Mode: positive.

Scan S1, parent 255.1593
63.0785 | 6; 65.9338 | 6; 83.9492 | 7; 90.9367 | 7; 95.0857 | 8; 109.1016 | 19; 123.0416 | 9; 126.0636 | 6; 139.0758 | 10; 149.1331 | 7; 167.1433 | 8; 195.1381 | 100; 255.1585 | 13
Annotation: Ion C14H23O4+, likely [M+H]+ of C14H22O4; structure open. It comes off at 4.0 min.
Assigned peaks: m/z 255.1585 precursor; m/z 195.1381 C12H19O2+; m/z 167.1433 C11H19O+; m/z 149.1331 C11H17+; m/z 139.0758 C8H11O2+; m/z 109.1016 C8H13+; m/z 95.0857 C7H11+

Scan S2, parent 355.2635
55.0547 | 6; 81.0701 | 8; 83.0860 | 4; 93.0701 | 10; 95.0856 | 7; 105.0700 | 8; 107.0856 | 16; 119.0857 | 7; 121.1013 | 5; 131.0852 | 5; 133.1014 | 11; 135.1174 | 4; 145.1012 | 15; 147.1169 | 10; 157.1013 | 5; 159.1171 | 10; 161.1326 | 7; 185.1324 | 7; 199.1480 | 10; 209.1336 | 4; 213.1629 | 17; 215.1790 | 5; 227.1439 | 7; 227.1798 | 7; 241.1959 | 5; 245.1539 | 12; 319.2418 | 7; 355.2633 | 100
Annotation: Ion formula C24H35O2+; adduct and structure open. It comes off at 4.1 min.
Chance of each structure for C24H38O4 [M+H-2H2O]+: 33% Apocholic acid, CC(CCC(=O)O)C1CCC2=C3CCC4CC(O)CCC4(C)C3CC(O)C21C; 11% CC(CCC(=O)O)C1CCC2C3C(O)CC4CCC=CC4(C)C3CC(O)C12C; 56% something else
Assigned peaks: m/z 355.2633 precursor; m/z 319.2418 C24H31+; m/z 245.1539 C16H21O2+; m/z 241.1959 C18H25+; m/z 227.1798 C17H23+; m/z 227.1439 C16H19O+; m/z 215.1790 C16H23+; m/z 209.1336 C16H17+; m/z 199.1480 C15H19+; m/z 185.1324 C14H17+; m/z 161.1326 C12H17+; m/z 159.1171 C12H15+; m/z 157.1013 C12H13+; m/z 147.1169 C11H15+; m/z 145.1012 C11H13+; m/z 135.1174 C10H15+; m/z 133.1014 C10H13+; m/z 131.0852 C10H11+; m/z 121.1013 C9H13+; m/z 119.0857 C9H11+; m/z 107.0856 C8H11+; m/z 105.0700 C8H9+; m/z 95.0856 C7H11+; m/z 93.0701 C7H9+; m/z 83.0860 C6H11+; m/z 81.0701 C6H9+; m/z 55.0547 C4H7+

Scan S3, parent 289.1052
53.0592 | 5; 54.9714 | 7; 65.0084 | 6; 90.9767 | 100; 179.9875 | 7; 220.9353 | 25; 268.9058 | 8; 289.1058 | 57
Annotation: Ion formula C14H18NaO5+; adduct and structure open. This ion alone may not settle the call. Some main peaks are unassigned, so the spectrum may be mixed. It comes off at 4.4 min.

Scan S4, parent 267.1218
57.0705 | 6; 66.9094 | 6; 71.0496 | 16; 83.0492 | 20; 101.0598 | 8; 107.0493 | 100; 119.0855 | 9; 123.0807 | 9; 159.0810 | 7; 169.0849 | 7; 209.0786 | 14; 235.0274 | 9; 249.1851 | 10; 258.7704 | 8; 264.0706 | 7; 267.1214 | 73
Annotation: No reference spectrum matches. Formula: undetermined. Fragments with one fitting formula: 123.0807 C8H11O+, 119.0855 C9H11+, 107.0493 C7H7O+, 101.0598 C5H9O2+, 83.0492 C5H7O+, 71.0496 C4H7O+, 57.0705 C4H9+. It comes off at 4.4 min.

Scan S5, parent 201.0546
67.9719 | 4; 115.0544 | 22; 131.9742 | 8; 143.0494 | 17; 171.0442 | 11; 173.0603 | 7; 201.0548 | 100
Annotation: Ion formula C12H9O3+; adduct and structure open. It comes off at 4.4 min.
Chance of each structure: 30% Piperic Acid, O=C(O)C=CC=Cc1ccc2c(c1)OCO2 as [M+H-H2O]+; 3% 4-(1,3-benzodioxol-5-ylmethylidene)cyclobut-2-en-1-one, O=C1C=CC1=Cc1ccc2c(c1)OCO2 as [M+H]+; 67% something else
Assigned peaks: m/z 201.0548 precursor; m/z 173.0603 C11H9O2+; m/z 171.0442 C11H7O2+; m/z 143.0494 C10H7O+; m/z 115.0544 C9H7+

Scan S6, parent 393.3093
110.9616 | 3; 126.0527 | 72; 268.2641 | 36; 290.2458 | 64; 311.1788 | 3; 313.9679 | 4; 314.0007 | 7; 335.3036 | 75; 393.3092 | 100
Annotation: Likely Myristamidopropyl betaine, CCCCCCCCCCCCCC(=O)NCCC[N+](C)(C)CC(=O)[O-] or a close isomer (C21H42N2O3, [M+Na]+). It comes off at 4.6 min.
Chance of each structure for C21H42N2O3 [M+Na]+: 74% Myristamidopropyl betaine, CCCCCCCCCCCCCC(=O)NCCC[N+](C)(C)CC(=O)[O-]; 26% something else
Assigned peaks: m/z 393.3092 precursor; m/z 335.3036 C19H40N2NaO+; m/z 290.2458 C17H33NNaO+; m/z 268.2641 C17H34NO+; m/z 126.0527 C4H9NNaO2+

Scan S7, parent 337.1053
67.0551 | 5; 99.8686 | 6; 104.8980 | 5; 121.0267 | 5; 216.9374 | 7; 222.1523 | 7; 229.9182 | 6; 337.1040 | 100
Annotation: Tentative composition C18H18NaO5+. This scan alone may not settle the call. It comes off at 5.0 min.

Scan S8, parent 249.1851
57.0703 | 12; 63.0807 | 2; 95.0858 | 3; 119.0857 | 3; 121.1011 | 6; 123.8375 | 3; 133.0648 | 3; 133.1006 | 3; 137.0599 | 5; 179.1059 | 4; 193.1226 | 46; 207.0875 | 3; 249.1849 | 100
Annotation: Likely 3',5'-Bis(tert-butyl)-4'-hydroxyacetophenone, CC(=O)c1cc(C(C)(C)C)c(O)c(C(C)(C)C)c1 (C16H24O2, [M+H]+). It comes off at 5.2 min.
Chance of each structure for C16H24O2 [M+H]+: 73% 3',5'-Bis(tert-butyl)-4'-hydroxyacetophenone, CC(=O)c1cc(C(C)(C)C)c(O)c(C(C)(C)C)c1; 3% 1-(3,5-ditert-butyl-2-hydroxyphenyl)ethanone, CC(=O)c1cc(C(C)(C)C)cc(C(C)(C)C)c1O; 3% 7-tert-butyl-2,2,8-trimethyl-3,4-dihydrochromen-6-ol, Cc1c2c(cc(O)c1C(C)(C)C)CCC(C)(C)O2; 21% something else
Assigned peaks: m/z 249.1849 precursor; m/z 193.1226 C12H17O2+ (piece *c1cc(C(C)=O)cc(C(C)(C)C)c1O); m/z 137.0599 C8H9O2+; m/z 133.1006 C10H13+; m/z 133.0648 C9H9O+; m/z 121.1011 C9H13+; m/z 119.0857 C9H11+; m/z 95.0858 C7H11+; m/z 57.0703 C4H9+ (piece *C(C)(C)C)

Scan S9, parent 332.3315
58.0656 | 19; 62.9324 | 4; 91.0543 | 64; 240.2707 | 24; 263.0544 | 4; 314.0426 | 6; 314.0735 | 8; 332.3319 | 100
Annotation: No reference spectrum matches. Formula: undetermined. Fragments with one fitting formula: 91.0543 C7H7+, 58.0656 C3H8N+. Possible markers: 91.0543 (benzyl or tropylium). It comes off at 5.4 min.

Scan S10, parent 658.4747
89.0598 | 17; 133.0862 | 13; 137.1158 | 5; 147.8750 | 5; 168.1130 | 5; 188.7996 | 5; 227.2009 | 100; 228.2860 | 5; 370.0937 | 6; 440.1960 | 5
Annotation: Likely CCCCCCCCCCCC(=O)OCCOCCOCCOCCOCCOCCOCCOCCOCCOCCO or a close isomer (C32H64O12, [M+NH4]+). Class: Fatty Acyls. It comes off at 5.5 min.
Chance of each structure for C32H64O12 [M+NH4]+: 73% CCCCCCCCCCCC(=O)OCCOCCOCCOCCOCCOCCOCCOCCOCCOCCO; 27% something else
Assigned peaks: m/z 227.2009 C14H27O2+; m/z 133.0862 C6H13O3+; m/z 89.0598 C4H9O2+

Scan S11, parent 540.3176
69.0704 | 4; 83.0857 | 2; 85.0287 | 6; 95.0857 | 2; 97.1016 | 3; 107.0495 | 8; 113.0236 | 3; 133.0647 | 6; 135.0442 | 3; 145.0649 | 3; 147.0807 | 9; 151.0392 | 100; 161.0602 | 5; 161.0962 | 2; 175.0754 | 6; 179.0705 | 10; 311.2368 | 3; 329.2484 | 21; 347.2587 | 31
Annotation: Ion C28H46NO9+, likely [M+NH4]+ of C28H42O9; structure open. It comes off at 5.5 min.
Assigned peaks: m/z 347.2587 C22H35O3+; m/z 329.2484 C22H33O2+; m/z 179.0705 C10H11O3+; m/z 175.0754 C11H11O2+; m/z 161.0602 C10H9O2+; m/z 151.0392 C8H7O3+; m/z 147.0807 C10H11O+; m/z 133.0647 C9H9O+; m/z 107.0495 C7H7O+; m/z 85.0287 C4H5O2+

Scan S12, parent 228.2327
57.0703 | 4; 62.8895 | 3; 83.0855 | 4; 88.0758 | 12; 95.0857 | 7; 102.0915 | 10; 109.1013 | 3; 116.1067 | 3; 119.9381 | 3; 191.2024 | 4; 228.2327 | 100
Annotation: Likely Tetradecanamide, CCCCCCCCCCCCCC(N)=O or a close isomer (C14H29NO, [M+H]+). Class: Fatty Acyls. It comes off at 5.6 min.
Chance of each structure for C14H29NO [M+H]+: 77% Tetradecanamide, CCCCCCCCCCCCCC(N)=O; 23% something else
Assigned peaks: m/z 228.2327 precursor; m/z 116.1067 C6H14NO+; m/z 109.1013 C8H13+; m/z 102.0915 C5H12NO+; m/z 95.0857 C7H11+; m/z 88.0758 C4H10NO+; m/z 83.0855 C6H11+; m/z 57.0703 C4H9+

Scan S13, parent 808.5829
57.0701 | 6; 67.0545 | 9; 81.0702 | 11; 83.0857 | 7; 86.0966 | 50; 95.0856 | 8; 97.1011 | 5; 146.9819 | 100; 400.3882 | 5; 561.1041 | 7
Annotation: Ion C44H84NNaO8P+, likely [M+Na]+ of C44H84NO8P; structure open. Class: Glycerophospholipids. It comes off at 6.1 min.
Assigned peaks: m/z 146.9819 C2H5NaO4P+; m/z 97.1011 C7H13+; m/z 95.0856 C7H11+; m/z 86.0966 C5H12N+; m/z 83.0857 C6H11+; m/z 81.0702 C6H9+; m/z 67.0545 C5H7+; m/z 57.0701 C4H9+

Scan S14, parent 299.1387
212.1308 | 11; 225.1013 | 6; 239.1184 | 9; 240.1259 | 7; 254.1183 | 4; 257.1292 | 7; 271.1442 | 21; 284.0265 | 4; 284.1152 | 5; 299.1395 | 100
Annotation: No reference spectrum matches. Tentative formulas, best first: C17H19N2O3+ (score 0.52, explains 83%). Top candidate: [M+H]+ of C17H18N2O3. Under C17H19N2O3+: peaks explained: 271.1442 C16H19N2O2+, 257.1292 C15H17N2O2+, 254.1183 C16H16NO2+, 239.1184 C15H15N2O+. Mass differences fit CO to 271.1442, C2H2O to 257.1292, CH3NO to 254.1183, C2H4O2 to 239.1184. It comes off at 6.9 min.

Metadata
Organism or sample type: Homo sapiens
Mass spectrometer: Q Exactive
Material: plasma
Clinical group: osteoarthritis
Title: 05122022 Osteoarthritis plasma
